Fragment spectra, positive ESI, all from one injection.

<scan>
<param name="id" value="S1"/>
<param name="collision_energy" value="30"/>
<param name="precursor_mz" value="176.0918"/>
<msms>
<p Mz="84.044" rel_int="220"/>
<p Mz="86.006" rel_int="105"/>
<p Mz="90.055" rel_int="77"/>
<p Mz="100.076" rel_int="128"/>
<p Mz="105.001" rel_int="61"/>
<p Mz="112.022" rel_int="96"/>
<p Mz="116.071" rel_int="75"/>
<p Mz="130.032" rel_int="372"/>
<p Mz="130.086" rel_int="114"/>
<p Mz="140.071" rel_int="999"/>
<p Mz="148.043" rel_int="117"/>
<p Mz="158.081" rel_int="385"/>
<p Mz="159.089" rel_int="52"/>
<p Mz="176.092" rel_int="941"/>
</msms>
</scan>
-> Likely formula C7H13NO4 ([M+H]+, ion C7H14NO4+). RT 224 s.
Peaks: 84.044 = C4H6NO+ loss of C3H8O3; 90.055 = C3H8NO2+ loss of C4H6O2; 100.076 = C5H10NO+ loss of C2H4O3; 116.071 = C5H10NO2+ loss of C2H4O2; 130.086 = C6H12NO2+ loss of CH2O2; 140.071 = C7H10NO2+ loss of 2 H2O; 158.081 = C7H12NO3+ loss of H2O; 176.092 = precursor

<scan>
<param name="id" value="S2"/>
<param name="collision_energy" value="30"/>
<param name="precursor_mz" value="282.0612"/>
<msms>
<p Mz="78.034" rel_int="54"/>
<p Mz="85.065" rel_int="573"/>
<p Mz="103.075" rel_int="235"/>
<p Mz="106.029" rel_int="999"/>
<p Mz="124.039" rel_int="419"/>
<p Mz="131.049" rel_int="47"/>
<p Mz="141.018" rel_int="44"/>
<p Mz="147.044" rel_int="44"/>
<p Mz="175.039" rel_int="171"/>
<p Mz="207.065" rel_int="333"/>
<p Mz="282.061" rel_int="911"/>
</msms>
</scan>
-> Best ion formula, uncertain: C12H12NO7+. The spectrum may be mixed. RT 228 s.
Ranked candidates for C12H11NO7 [M+H]+: O=C1OC(C(O)COC(=O)c2cccnc2)C(O)=C1O 0.17; O=C1OC(C(O)CO)C(OC(=O)c2cccnc2)=C1O 0.14; other 0.69
Peaks: 78.034 = C5H4N+; 106.029 = C6H4NO+; 124.039 = C6H6NO2+; 131.049 = C9H7O+; 141.018 = C6H5O4+; 147.044 = C9H7O2+; 175.039 = C10H7O3+; 207.065 = C11H11O4+ loss of CHNO3; 282.061 = precursor

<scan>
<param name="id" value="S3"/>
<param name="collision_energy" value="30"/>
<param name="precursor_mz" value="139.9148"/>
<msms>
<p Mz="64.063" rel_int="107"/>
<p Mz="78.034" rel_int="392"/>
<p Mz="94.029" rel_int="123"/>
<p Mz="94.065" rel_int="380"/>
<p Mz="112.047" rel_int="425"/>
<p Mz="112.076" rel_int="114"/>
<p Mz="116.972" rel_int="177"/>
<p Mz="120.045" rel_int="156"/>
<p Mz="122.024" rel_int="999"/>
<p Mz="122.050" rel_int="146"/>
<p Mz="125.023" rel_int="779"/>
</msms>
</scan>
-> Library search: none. No confident formula. The spectrum may be mixed. RT 229 s.

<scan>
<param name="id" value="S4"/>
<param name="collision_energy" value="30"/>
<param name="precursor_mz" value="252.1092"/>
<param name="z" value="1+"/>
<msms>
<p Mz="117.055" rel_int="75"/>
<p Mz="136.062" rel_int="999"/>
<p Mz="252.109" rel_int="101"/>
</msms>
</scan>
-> Tentatively Deoxyadenosine, Nc1ncnc2c1ncn2C1CC(O)C(CO)O1 (C10H13N5O3, [M+H]+). RT 224 s.
Ranked candidates for C10H13N5O3 [M+H]+: Deoxyadenosine, Nc1ncnc2c1ncn2C1CC(O)C(CO)O1 0.56; 5'-deoxyadenosine, CC1OC(n2cnc3c(N)ncnc32)C(O)C1O 0.05; other 0.39
Peaks: 117.055 = C5H9O3+; 136.062 = C5H6N5+; 252.109 = precursor

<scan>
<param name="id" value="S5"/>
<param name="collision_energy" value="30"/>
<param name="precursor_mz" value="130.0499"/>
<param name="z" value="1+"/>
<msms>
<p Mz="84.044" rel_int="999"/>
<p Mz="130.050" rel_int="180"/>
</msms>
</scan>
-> Likely formula C5H7NO3 ([M+H]+, ion C5H8NO3+). RT 217 s.
Ranked candidates for C5H7NO3 [M+H]+: Pyroglutamic acid, O=C1CCC(C(=O)O)N1 0.30; 2-methylidene-1,3-oxazolidine-4-carboxylic acid, C=C1NC(C(=O)O)CO1 0.04; other 0.66
Peaks: 84.044 = C4H6NO+ loss of CH2O2; 130.050 = precursor

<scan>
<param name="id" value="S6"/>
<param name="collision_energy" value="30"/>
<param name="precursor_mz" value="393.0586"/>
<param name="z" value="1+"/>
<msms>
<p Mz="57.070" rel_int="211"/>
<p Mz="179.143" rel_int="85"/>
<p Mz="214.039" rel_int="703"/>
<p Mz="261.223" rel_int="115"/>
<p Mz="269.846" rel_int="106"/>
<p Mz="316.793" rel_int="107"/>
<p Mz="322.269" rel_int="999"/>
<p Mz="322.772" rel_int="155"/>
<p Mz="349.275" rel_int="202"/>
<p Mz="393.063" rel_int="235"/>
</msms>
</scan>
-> Ion formula C16H18KO9+; adduct and structure open. Another ion of the same compound would help confirm this. Much of the strong signal is not assigned to this ion. RT 221 s.

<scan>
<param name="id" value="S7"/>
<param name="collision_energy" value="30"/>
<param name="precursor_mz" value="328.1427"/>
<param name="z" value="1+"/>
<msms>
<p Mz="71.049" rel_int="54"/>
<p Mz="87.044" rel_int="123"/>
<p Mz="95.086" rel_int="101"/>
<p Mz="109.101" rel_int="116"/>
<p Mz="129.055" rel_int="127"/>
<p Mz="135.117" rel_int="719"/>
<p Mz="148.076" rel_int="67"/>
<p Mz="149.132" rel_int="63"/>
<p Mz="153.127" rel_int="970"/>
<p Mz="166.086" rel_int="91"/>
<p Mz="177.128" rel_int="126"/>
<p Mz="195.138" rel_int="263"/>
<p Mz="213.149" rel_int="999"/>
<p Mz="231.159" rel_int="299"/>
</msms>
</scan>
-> Likely formula C12H22O7S ([M+NH4]+, ion C12H26NO7S+). RT 230 s.
Peaks: 71.049 = C4H7O+; 87.044 = C4H7O2+; 95.086 = C7H11+; 109.101 = C8H13+; 129.055 = C6H9O3+; 135.117 = C10H15+; 149.132 = C11H17+; 153.127 = C10H17O+; 166.086 = C9H12NO2+; 177.128 = C12H17O+; 231.159 = C12H23O4+ loss of H3NO3S

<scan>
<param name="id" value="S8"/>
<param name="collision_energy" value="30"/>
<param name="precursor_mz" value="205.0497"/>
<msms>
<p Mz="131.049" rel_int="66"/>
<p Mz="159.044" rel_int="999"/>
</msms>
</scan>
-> Tentatively 2-(2-oxochromen-8-yl)acetic acid, O=C(O)Cc1cccc2ccc(=O)oc12 (C11H8O4, [M+H]+). RT 217 s.
Ranked candidates for C11H8O4 [M+H]+: 2-(2-oxochromen-8-yl)acetic acid, O=C(O)Cc1cccc2ccc(=O)oc12 0.56; 2-(1-oxoisochromen-3-yl)acetic acid, O=C(O)Cc1cc2ccccc2c(=O)o1 0.04; 2-(2-oxochromen-3-yl)acetic acid, O=C(O)Cc1cc2ccccc2oc1=O 0.04; other 0.36
Peaks: 131.049 = C9H7O+ loss of C2H2O3; 159.044 = C10H7O2+ loss of CH2O2

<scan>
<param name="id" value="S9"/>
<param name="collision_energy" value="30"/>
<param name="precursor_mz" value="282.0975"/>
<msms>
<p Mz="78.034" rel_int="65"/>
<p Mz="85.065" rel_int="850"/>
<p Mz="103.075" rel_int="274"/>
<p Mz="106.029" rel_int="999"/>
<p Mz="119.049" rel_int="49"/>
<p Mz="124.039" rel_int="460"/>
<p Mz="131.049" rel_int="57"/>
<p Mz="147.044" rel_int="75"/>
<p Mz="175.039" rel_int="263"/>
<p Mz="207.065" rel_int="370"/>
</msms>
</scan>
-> Tentatively COc1cc(C=CC(=O)NCC(=O)O)cc(OC)c1O or a related isomer (C13H15NO6, [M+H]+). The spectrum may be mixed. RT 229 s.
Ranked candidates for C13H15NO6 [M+H]+: COc1cc(C=CC(=O)NCC(=O)O)cc(OC)c1O 0.41; COc1cc(C=CC(=O)O)cc(OC)c1OC(=O)CN (in silico) 0.07; other 0.52
Peaks: 78.034 = C5H4N+; 85.065 = C5H9O+; 103.075 = C5H11O2+; 106.029 = C6H4NO+; 119.049 = C8H7O+; 124.039 = C6H6NO2+; 131.049 = C9H7O+; 147.044 = C9H7O2+; 175.039 = C10H7O3+; 207.065 = C11H11O4+ loss of C2H5NO2

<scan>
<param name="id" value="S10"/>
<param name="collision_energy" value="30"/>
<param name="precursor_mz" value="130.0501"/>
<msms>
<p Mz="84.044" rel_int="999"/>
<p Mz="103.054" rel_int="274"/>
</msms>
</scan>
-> Likely formula C5H7NO3 ([M+H]+, ion C5H8NO3+). This scan alone may not settle the call. The spectrum may be mixed. RT 213 s.
Ranked candidates for C5H7NO3 [M+H]+: Pyroglutamic acid, O=C1CCC(C(=O)O)N1 0.10; other 0.90
Peaks: 84.044 = C4H6NO+ loss of CH2O2

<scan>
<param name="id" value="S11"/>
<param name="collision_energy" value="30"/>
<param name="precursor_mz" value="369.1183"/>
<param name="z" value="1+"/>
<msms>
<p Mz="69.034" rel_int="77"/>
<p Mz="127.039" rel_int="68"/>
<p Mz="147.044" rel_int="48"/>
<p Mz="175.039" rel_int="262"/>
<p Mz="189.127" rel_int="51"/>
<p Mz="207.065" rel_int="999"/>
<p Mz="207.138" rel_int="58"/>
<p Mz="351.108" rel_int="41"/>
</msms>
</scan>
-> Tentatively Sinapoylhexoside, COc1cc(C=CC(=O)OC2OC(CO)C(O)C(O)C2O)cc(OC)c1O or a related isomer (C17H22O10, [M+H-H2O]+). RT 222 s.
Ranked candidates for C17H22O10 [M+H-H2O]+: Sinapoylhexoside, COc1cc(C=CC(=O)OC2OC(CO)C(O)C(O)C2O)cc(OC)c1O 0.28; COc1cc(C=CC(=O)OC(C=O)C(O)C(O)C(O)CO)cc(OC)c1O 0.07; COc1cc(C=CC(=O)OC2C(O)OC(CO)C(O)C2O)cc(OC)c1O (in silico) 0.03; other 0.62
Peaks: 69.034 = C4H5O+; 127.039 = C6H7O3+; 147.044 = C9H7O2+; 175.039 = C10H7O3+; 189.127 = C13H17O+; 207.065 = C11H11O4+; 207.138 = C13H19O2+; 351.108 = C17H19O8+ loss of H2O

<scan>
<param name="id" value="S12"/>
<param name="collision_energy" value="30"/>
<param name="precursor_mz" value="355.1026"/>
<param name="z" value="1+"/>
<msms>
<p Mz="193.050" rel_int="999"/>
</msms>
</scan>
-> [M+H]+ of C16H18O9; probably Scopolin, COc1cc2ccc(=O)oc2cc1OC1OC(CO)C(O)C(O)C1O or a near isomer. Likely class: Coumarins and derivatives. RT 219 s.
Ranked candidates for C16H18O9 [M+H]+: Scopolin, COc1cc2ccc(=O)oc2cc1OC1OC(CO)C(O)C(O)C1O 0.70; Magnolioside, COc1cc2oc(=O)ccc2cc1OC1OC(CO)C(O)C(O)C1O 0.04; other 0.26
Peaks: 193.050 = C10H9O4+

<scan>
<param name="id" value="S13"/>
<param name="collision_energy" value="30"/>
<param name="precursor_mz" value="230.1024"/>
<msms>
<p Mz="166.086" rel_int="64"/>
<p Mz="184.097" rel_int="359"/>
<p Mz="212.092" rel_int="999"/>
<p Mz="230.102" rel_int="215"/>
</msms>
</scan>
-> [M+H]+ of C10H15NO5, probably 1-(4-carboxybutanoyl)pyrrolidine-2-carboxylic acid, O=C(O)CCCC(=O)N1CCCC1C(=O)O. Likely class: Carboxylic acids and derivatives. RT 231 s.
Ranked candidates for C10H15NO5 [M+H]+: 1-(4-carboxybutanoyl)pyrrolidine-2-carboxylic acid, O=C(O)CCCC(=O)N1CCCC1C(=O)O 0.70; 1-[(3R)-3-carboxybutanoyl]pyrrolidine-2-carboxylic acid, CC(CC(=O)N1CCCC1C(=O)O)C(=O)O 0.03; other 0.27
Peaks: 166.086 = C9H12NO2+ loss of CH2O2 + H2O; 184.097 = C9H14NO3+ loss of CH2O2; 212.092 = C10H14NO4+ loss of H2O; 230.102 = precursor

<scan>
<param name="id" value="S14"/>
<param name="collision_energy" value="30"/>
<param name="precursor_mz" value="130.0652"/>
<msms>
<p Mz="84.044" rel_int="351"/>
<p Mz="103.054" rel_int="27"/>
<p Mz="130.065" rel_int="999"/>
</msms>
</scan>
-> Best ion formula, uncertain: C9H8N+. This scan alone may not settle the call. The spectrum may be mixed. RT 212 s.

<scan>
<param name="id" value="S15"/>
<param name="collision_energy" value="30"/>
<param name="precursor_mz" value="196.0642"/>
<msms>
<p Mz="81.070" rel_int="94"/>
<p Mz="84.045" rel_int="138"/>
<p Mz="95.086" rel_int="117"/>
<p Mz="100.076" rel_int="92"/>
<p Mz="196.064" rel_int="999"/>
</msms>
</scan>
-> [M+H]+ of C6H13NO4S, probably MES, O=S(=O)(O)CCN1CCOCC1. The spectrum may be mixed. RT 236 s.
Ranked candidates for C6H13NO4S [M+H]+: MES, O=S(=O)(O)CCN1CCOCC1 0.75; other 0.25
Peaks: 81.070 = C6H9+; 84.045 = C4H6NO+; 100.076 = C5H10NO+ methylene-morpholinium; 196.064 = precursor

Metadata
Sample origin: Arabidopsis thaliana
MS platform: Thermo Q Exactive HF hybrid Orbitrap
Method: HILIC amide, positive mode
Material: plant tissue
Study: Arabidopsis Nit1 knockout metabolomics
